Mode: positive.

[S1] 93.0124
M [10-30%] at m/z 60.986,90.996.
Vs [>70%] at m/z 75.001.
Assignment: Ion CH5N2OS+, likely [M+H]+ of CH4N2OS; structure open. This scan alone may not settle the call. Estimated probability 0.76. Retention 21.3 min.
Possible structures for CH4N2OS [M+H]+ (probability): hydroxythiourea, NC(=S)NO (9%); diazenyl-methyl-oxidosulfanium, C[S+]([O-])N=N (6%); hydroxy (1E)-N-aminomethanimidothioate, NN=CSO (3%); hydroxy carbamimidothioate, N=C(N)SO (3%); not listed (79%)

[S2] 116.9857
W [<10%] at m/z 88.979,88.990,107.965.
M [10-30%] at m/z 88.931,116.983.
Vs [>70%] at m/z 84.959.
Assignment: Reads as inorganic or metal-containing ion. Estimated probability 0.80. Retention 21.2 min.

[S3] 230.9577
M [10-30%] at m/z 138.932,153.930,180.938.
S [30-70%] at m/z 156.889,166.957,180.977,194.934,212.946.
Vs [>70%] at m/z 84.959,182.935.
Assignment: Reads as inorganic or metal-containing ion. This scan alone may not settle the call. Estimated probability 0.75. Retention 21.3 min.

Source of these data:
MS platform: 6545 Q-TOF LC/MS
Sample metadata: run type: blank
Data set: Untargeted metabolomics of mice BALF (treatment of ARDS with EVs)
Tags: BALF, Mouse, ARDS, Lung inflammation, Extracellular vesicles
Accession: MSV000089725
